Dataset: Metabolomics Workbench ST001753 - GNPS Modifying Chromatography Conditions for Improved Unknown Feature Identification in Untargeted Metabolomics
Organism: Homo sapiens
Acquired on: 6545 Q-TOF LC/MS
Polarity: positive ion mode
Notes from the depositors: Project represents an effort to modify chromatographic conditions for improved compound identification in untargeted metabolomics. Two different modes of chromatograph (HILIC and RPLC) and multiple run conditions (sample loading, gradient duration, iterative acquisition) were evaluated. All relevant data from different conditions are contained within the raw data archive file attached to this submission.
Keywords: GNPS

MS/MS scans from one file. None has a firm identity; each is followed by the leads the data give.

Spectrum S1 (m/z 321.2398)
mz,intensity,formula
67.0537,152,C5H7+
79.0530,116,
83.0848,496,C6H11+
85.0641,141,C5H9O+
95.0844,244,C7H11+
97.0637,96,C6H9O+
102.0895,91,
109.1002,309,C8H13+
119.0856,95,C9H11+
123.1152,114,
133.0997,260,
147.1168,206,C11H15+
149.1311,141,
151.1108,111,C10H15O+
185.1295,103,
199.1468,93,
201.8595,93,
241.0454,108,
261.2197,202,C18H29O+
272.8457,99,
303.2201,220,
321.2389,999,C18H34NaO3+ precursor
Assignment: Ion formula probably C18H34NaO3+. The call may need more than this one scan.

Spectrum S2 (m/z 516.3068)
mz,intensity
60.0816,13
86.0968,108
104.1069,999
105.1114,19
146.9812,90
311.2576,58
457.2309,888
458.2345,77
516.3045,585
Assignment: Formula candidates: C24H48NNaO7P+ 0.53; C28H42N3O6+ 0.29. If right, neutral C24H48NO7P, [M+Na]+. Assuming C24H48NNaO7P+: main product ions: 457.2309 C21H39NaO7P+, 311.2576 C19H35O3+, 146.9812 C2H5NaO4P+, 104.1069 C5H14NO+, 86.0968 C5H12N+. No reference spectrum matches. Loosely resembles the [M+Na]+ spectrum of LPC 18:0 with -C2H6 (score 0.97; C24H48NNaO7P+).

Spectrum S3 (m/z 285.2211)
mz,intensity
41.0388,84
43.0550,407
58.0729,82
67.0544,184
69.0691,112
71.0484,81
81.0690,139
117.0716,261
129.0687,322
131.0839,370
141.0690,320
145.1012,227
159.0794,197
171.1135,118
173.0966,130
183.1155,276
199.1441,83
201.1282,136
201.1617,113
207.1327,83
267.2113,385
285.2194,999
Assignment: Fragments with one fitting formula: 145.1012 C11H13+, 141.0690 C11H9+, 81.0690 C6H9+, 69.0691 C5H9+, 67.0544 C5H7+, 41.0388 C3H5+. Formula: undetermined. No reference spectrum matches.

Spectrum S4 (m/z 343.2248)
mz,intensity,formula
91.0549,127,C7H7+
92.9996,111,
93.0659,78,
109.1000,113,C8H13+
111.1179,124,
121.0983,83,
131.0833,80,
158.9734,80,
161.1312,81,C12H17+
163.0750,399,C10H11O2+
187.1072,86,
187.1464,89,
231.1767,80,
237.9877,137,
251.1395,91,
259.0459,140,
259.1592,96,
265.1216,119,
271.1460,87,
283.1645,78,
325.2123,999,C20H30NaO2+
326.2003,101,
Assignment: Ion C20H32NaO3+, likely [M+Na]+ of C20H32O3; structure open.
Ranked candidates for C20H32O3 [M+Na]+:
- C=CC(C)(O)CCC1C(=C)CCC2C(C)(C(=O)O)CCCC12C 15%
- 13-Hydroxy-1(10),14-ent-halimadien-18-oic acid, C=CC(C)(O)CCC1(C)C2=CCCC(C)(C(=O)O)C2CCC1C 8%
- none of these 77%

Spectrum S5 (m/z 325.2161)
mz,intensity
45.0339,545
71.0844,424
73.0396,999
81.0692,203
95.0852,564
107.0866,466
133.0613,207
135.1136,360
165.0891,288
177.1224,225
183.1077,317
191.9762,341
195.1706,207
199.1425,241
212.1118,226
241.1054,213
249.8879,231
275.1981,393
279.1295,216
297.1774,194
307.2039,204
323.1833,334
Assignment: Ion formula probably C22H29O2+. Much of the strong signal is not assigned to this ion.

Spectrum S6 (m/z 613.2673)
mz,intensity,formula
45.0348,62,
184.0718,50,C7H10N3O3+
253.0971,66,C15H13N2O2+
254.1048,52,
295.1069,470,C17H15N2O3+
297.1190,42,C12H17N4O5+
299.1316,33,
312.1020,22,
315.1309,29,
328.1410,40,
329.1466,36,
437.3320,23,
460.3132,24,
463.2112,51,
491.1978,22,
537.2474,123,C32H33N4O4+
539.7107,39,
563.2235,24,
581.2381,999,C33H33N4O6+
582.2395,101,
595.2495,31,
613.2670,273,C34H37N4O7+ precursor
Assignment: Ion C34H37N4O7+, likely [M+H]+ of C34H36N4O7; structure open. Likely class: Tetrapyrroles and derivatives.

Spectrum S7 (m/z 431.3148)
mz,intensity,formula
91.0533,74,C7H7+
95.0839,82,
97.0646,761,C6H9O+
97.1010,76,C7H13+
109.1015,99,C8H13+
121.0648,84,C8H9O+
121.0984,74,
131.0846,76,C10H11+
177.1264,464,C12H17O+
184.0719,114,C9H12O4+•
197.1363,93,
229.1604,76,
235.1678,108,C15H23O2+
269.1860,180,
271.2059,202,C19H27O+
297.2187,159,
367.2977,287,C26H39O+
377.2823,227,C27H37O+
395.2931,999,C27H39O2+
396.2959,150,
413.3018,518,
431.3134,742,C27H43O4+ precursor
Assignment: Likely CC(CCCC(C)C1CCC2C3C(O)CC4=CC(=O)CCC4(C)C3CCC12C)C(=O)O (C27H42O4, [M+H]+). Likely class: Steroids and steroid derivatives.
Ranked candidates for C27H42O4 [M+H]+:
- CC(CCCC(C)C1CCC2C3C(O)CC4=CC(=O)CCC4(C)C3CCC12C)C(=O)O 83%
- CC(CCCC(C)C1C(O)CC2C3CC=C4CC(=O)CCC4(C)C3CCC21C)C(=O)O 3%
- none of these 14%

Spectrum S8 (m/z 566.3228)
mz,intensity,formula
86.0963,67,C5H12N+
104.1071,897,C5H14NO+
125.0003,59,C2H6O4P+
165.0885,14,
181.0231,37,
184.0724,999,C5H15NO4P+
206.1906,12,
280.2395,15,
295.0495,16,
355.2765,13,
394.1390,13,
444.5167,56,
449.1314,40,
481.2171,11,
501.3026,18,
548.3096,184,
549.3138,55,
566.3214,812,C30H49NO7P+ precursor
Assignment: A weak lead: LPC 22:7, C30H48NO7P, [M+H]+.

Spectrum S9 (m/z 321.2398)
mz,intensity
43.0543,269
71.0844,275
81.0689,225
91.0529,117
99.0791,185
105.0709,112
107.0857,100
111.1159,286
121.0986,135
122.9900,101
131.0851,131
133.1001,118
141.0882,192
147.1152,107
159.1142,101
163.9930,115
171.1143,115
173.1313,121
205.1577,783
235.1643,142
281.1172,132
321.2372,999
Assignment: Fragments with one fitting formula: 173.1313 C13H17+, 111.1159 C8H15+, 107.0857 C8H11+, 43.0543 C3H7+. Formula: undetermined. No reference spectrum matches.

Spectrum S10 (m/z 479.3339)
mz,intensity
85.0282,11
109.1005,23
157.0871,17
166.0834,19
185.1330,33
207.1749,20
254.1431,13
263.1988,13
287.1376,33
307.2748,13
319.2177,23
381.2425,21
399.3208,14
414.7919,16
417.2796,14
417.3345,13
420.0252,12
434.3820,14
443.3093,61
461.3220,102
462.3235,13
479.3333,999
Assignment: Ion formula C26H48NaO6+; adduct and structure open.

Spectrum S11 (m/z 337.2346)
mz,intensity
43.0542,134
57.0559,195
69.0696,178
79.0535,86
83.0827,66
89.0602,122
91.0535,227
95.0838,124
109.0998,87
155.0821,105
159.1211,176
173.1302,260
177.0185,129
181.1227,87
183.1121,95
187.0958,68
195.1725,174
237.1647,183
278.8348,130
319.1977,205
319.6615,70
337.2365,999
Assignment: Fragments with one fitting formula: 91.0535 C7H7+, 89.0602 C4H9O2+, 79.0535 C6H7+, 69.0696 C5H9+, 43.0542 C3H7+. Formula: undetermined. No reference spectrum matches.

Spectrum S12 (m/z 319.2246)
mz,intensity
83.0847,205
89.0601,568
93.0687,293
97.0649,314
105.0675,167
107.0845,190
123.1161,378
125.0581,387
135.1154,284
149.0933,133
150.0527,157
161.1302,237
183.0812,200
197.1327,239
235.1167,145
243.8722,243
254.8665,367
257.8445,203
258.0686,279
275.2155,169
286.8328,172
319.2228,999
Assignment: Fragments with one fitting formula: 123.1161 C9H15+, 97.0649 C6H9O+, 89.0601 C4H9O2+, 83.0847 C6H11+. Formula: undetermined. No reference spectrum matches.

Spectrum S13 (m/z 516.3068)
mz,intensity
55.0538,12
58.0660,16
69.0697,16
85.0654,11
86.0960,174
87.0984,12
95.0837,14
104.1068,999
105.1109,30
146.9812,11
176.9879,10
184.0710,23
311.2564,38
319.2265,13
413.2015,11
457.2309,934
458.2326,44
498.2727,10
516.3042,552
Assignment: Precursor loses C3H9N to 457.2309. Fragments with one fitting formula: 104.1068 C5H14NO+, 86.0960 C5H12N+. Formula candidates: C28H42N3O6+ 0.43. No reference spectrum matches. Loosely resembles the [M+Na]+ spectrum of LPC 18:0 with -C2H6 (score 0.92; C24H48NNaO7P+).

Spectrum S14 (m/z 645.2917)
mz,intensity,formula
74.0602,20,
283.0178,30,
295.1062,219,C17H15N2O3+
296.1075,21,
297.1276,15,
301.1544,33,
301.1859,19,
403.8516,24,
446.1667,25,
462.2030,107,
492.2102,28,
494.2256,372,C27H32N3O6+
495.2297,71,
517.3420,35,
566.2079,16,
581.2375,999,C33H33N4O6+
582.1176,15,
582.2419,217,
613.2662,289,C34H37N4O7+
614.2466,27,
614.2772,24,
645.2950,19,C35H41N4O8+ precursor
Assignment: Ion formula probably C35H41N4O8+. Likely class: Tetrapyrroles and derivatives.

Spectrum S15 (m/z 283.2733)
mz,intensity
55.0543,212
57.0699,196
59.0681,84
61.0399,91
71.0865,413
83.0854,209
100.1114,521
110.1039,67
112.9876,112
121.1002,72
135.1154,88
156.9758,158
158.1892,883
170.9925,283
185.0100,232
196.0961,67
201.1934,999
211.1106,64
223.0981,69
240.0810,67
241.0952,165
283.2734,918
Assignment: Fragments with one fitting formula: 100.1114 C6H14N+, 83.0854 C6H11+, 57.0699 C4H9+, 55.0543 C4H7+. Formula: undetermined. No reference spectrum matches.

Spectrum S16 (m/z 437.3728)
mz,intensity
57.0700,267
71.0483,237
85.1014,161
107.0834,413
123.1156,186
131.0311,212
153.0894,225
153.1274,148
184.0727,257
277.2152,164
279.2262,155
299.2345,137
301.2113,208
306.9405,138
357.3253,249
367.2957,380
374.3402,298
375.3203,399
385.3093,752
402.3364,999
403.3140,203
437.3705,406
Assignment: Fragments with one fitting formula: 153.1274 C10H17O+, 85.1014 C6H13+, 57.0700 C4H9+. Formula: undetermined. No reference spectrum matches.

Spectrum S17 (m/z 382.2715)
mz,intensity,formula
41.0391,30,
44.0499,154,C2H6N+
56.0489,36,
57.0698,59,C4H9+
60.0451,80,C2H6NO+
67.0544,113,C5H7+
69.0697,131,C5H9+
70.0722,66,
71.0865,47,
74.0590,42,C3H8NO+
81.0702,130,C6H9+
83.0849,71,C6H11+
86.0956,32,
95.0848,241,C7H11+
97.0996,130,
109.1004,124,C8H13+
184.0708,33,
266.2830,999,
267.2607,30,
267.2831,74,
284.2932,700,C18H38NO+
285.2906,105,
Assignment: Likely the lipid SPBP 18:0;O2 (C18H40NO5P, [M+H]+).

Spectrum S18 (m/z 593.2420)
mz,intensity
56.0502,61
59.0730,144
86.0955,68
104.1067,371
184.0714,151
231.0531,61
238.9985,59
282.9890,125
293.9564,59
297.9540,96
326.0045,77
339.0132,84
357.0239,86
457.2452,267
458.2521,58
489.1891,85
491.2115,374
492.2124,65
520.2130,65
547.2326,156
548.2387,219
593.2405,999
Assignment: Fragments with one fitting formula: 104.1067 C5H14NO+, 86.0955 C5H12N+. Formula: undetermined. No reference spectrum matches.

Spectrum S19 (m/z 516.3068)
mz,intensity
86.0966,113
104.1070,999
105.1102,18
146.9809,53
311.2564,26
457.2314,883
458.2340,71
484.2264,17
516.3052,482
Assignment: Precursor loses C3H9N to 457.2314. Formula candidates: C24H48NNaO7P+ 0.51; C28H42N3O6+ 0.30. If right, neutral C24H48NO7P, [M+Na]+. Assuming C24H48NNaO7P+: fragments: 457.2314 C21H39NaO7P+, 146.9809 C2H5NaO4P+, 104.1070 C5H14NO+, 86.0966 C5H12N+. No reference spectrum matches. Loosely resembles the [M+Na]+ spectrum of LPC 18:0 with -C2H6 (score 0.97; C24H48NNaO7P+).

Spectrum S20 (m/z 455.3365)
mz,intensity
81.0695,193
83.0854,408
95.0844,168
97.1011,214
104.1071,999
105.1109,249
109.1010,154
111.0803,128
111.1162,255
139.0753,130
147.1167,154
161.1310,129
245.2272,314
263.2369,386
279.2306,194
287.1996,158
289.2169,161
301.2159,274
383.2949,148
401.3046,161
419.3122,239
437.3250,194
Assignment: Precursor loses H2O to 437.3250, 3 H2O to 401.3046. Fragments with one fitting formula: 147.1167 C11H15+, 139.0753 C8H11O2+, 111.1162 C8H15+, 111.0803 C7H11O+, 109.1010 C8H13+, 104.1071 C5H14NO+, 97.1011 C7H13+, 83.0854 C6H11+, 81.0695 C6H9+. Formula: undetermined. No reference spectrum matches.

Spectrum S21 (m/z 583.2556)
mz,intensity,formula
104.1067,94,C5H14NO+
126.0864,16,
184.0730,12,
209.9316,13,
253.1254,13,
263.1112,14,
284.9943,15,
296.1303,11,
297.1217,234,C17H17N2O3+
299.1360,18,
419.2855,9,
434.1226,10,
457.2296,15,
480.2065,11,
481.2197,35,C26H31N3O6+•
511.2678,11,C31H35N4O3+
516.3030,20,
524.2411,10,
531.7042,10,
537.2432,79,
538.2394,53,
583.2529,999,C33H35N4O6+ precursor
Assignment: Ion formula probably C33H35N4O6+.

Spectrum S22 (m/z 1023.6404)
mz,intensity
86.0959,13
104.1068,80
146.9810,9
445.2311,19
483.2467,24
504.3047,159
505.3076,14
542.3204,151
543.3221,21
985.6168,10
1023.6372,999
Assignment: Fragments with one fitting formula: 104.1068 C5H14NO+, 86.0959 C5H12N+. Formula: undetermined. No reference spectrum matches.
